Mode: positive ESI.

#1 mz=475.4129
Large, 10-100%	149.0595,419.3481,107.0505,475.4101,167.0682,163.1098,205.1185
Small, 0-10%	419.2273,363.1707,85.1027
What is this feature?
Best ion formula, uncertain: C31H55O3+. This ion alone may not settle the call. tR 8.3 min.

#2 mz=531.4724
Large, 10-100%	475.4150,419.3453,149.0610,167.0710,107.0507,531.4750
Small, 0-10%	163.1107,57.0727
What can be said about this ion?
Likely Irganox 1076, CCCCCCCCCCCCCCCCCCOC(=O)CCc1cc(C(C)(C)C)c(O)c(C(C)(C)C)c1 or a close isomer (C35H62O3, [M+H]+). Class: Fatty Acyls. Estimated probability 0.77. tR 8.3 min.
Chance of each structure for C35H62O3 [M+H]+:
  Irganox 1076, CCCCCCCCCCCCCCCCCCOC(=O)CCc1cc(C(C)(C)C)c(O)c(C(C)(C)C)c1 0.77
  none of these 0.23

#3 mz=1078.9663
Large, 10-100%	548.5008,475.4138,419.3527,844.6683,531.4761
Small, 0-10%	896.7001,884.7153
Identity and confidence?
Best ion formula, uncertain: C70H128NO6+. This ion alone may not settle the call. Much of the strong signal is not assigned to this ion. tR 8.3 min.

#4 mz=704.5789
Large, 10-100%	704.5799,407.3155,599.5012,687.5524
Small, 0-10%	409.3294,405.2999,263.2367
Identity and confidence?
Ion C43H78NO6+, likely [M+NH4]+ of C43H74O6; structure open. Class: Glycerolipids. Estimated probability 0.98. tR 8.3 min.

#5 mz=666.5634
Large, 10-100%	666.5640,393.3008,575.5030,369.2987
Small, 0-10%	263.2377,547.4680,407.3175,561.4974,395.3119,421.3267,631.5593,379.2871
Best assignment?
Ion C40H76NO6+, likely [M+NH4]+ of C40H72O6; structure open. Estimated probability 0.87. tR 8.4 min.

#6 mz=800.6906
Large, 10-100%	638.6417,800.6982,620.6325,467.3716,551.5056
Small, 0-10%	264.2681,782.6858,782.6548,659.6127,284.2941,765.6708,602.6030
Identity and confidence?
A weak lead: HexCer 41:0;O2, C47H93NO8, [M+H]+. Estimated probability 0.64. tR 8.4 min.

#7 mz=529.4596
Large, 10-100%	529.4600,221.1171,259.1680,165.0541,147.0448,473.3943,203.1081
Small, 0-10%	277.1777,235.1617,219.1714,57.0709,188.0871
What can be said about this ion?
Tentatively CCCCCCCCCCCCCCCCCCOC(=O)C=Cc1cc(C(C)(C)C)c(O)c(C(C)(C)C)c1 or a related isomer (C35H60O3, [M+H]+). Estimated probability 0.68. tR 8.5 min.
Chance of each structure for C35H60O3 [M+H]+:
  CCCCCCCCCCCCCCCCCCOC(=O)C=Cc1cc(C(C)(C)C)c(O)c(C(C)(C)C)c1 0.68
  none of these 0.32

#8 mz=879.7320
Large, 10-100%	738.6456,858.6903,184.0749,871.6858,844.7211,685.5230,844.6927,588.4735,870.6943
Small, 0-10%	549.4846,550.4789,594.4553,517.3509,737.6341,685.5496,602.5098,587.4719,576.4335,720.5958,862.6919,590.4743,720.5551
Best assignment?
Best ion formula, uncertain: C52H99N2O8+. This ion alone may not settle the call. tR 8.5 min.

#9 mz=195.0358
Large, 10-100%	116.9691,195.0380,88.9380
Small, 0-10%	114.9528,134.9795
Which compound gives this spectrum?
Reads as inorganic or metal-containing ion. Estimated probability 0.80. tR 8.6 min.

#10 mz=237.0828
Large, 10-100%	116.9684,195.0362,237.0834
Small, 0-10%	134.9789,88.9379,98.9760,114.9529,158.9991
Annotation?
Probably not a sample metabolite as such: calcium adduct ion, CaC8H21O3S+. Estimated probability 0.93. tR 8.6 min.

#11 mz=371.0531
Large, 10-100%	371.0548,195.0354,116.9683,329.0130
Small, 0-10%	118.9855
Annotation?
Reads as metal adduct ion. Estimated probability 0.78. tR 8.6 min.

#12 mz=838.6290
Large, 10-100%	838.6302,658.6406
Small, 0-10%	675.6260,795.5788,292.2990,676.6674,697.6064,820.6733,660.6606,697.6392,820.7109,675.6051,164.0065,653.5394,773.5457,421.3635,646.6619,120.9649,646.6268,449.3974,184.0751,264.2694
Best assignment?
Best ion formula, uncertain: C48H89NO8P+. tR 8.6 min.

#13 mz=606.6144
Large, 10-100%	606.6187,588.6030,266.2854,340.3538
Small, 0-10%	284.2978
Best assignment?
Best ion formula, uncertain: C40H80NO2+. This ion alone may not settle the call. tR 8.7 min.

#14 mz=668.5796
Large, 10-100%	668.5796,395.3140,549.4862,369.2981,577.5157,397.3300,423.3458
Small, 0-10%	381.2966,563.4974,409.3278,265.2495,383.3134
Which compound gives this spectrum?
Best ion formula, uncertain: C40H78NO6+. tR 8.7 min.

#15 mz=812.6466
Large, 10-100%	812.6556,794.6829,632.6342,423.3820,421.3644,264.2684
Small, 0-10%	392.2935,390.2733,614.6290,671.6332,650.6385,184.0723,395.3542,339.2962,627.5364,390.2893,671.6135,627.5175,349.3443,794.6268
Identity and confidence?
The ion is C47H91NO7P+. tR 8.7 min.

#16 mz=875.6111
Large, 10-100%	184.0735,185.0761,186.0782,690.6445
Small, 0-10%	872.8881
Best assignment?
Ion C46H88N2O11P+, likely [M+NH4]+ of C46H84NO11P; structure open. Estimated probability 0.78. tR 8.7 min.
Chance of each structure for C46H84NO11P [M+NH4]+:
  CCC=CCC(O)C=CC1OC(O)CC(O)C1CC=CCCCC(=O)OC(COCCCCCCCCC=CCCCCCCCC)COP(=O)([O-])OCC[N+](C)(C)C 0.07
  CCCCCCCCCCCCCCCCCC(=O)OCC(COP(=O)([O-])OCC[N+](C)(C)C)OC(=O)CCCC=CCC1C2CC(OO2)C1C=CC(O)CCCCC 0.03
  none of these 0.90

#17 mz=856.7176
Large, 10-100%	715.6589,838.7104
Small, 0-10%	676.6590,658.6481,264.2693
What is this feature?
Likely the lipid HexCer 44:1;O3 (C50H97NO9, [M+H]+). Estimated probability 0.85. tR 8.8 min.

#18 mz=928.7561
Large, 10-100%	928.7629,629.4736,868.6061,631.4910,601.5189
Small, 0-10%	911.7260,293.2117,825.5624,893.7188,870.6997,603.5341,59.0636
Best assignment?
The ion is C57H102NO8+. tR 8.9 min.

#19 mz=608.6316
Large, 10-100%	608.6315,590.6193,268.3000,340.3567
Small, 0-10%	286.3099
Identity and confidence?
Ion C40H82NO2+, likely [M+H]+ of C40H81NO2; structure open. Class: Fatty Acyls. Estimated probability 1.00. tR 9.0 min.
Chance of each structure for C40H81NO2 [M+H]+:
  N-[(2S,3R)-3-hydroxyoctadecan-2-yl]docosanamide, CCCCCCCCCCCCCCCCCCCCCC(=O)NC(C)C(O)CCCCCCCCCCCCCCC 0.30
  CCCCCCCCCCCCCCCCCCCCCC(=O)NC(CO)CCCCCCCCCCCCCCCC (in silico) 0.05
  none of these 0.65

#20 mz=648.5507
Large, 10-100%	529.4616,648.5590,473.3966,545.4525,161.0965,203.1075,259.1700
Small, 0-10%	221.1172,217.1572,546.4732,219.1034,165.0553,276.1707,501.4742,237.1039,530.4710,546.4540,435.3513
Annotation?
Best ion formula, uncertain: C40H74NO5+. Estimated probability 0.59. tR 9.0 min.

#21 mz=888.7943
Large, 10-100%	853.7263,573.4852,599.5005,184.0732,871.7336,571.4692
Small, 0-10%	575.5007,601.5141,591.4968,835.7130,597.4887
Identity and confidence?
Best ion formula, uncertain: C56H106NO6+. tR 9.0 min.

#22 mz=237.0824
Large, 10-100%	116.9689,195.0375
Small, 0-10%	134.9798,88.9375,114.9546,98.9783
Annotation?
Probably not a sample metabolite as such: calcium adduct ion, CaC8H21O3S+. Estimated probability 0.93. tR 9.0 min.

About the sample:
Source: Mus musculus
Health: diabetic
Material: Sciatic Nerve
Genotype: db/db diabetic
Method: positive ion mode
Title: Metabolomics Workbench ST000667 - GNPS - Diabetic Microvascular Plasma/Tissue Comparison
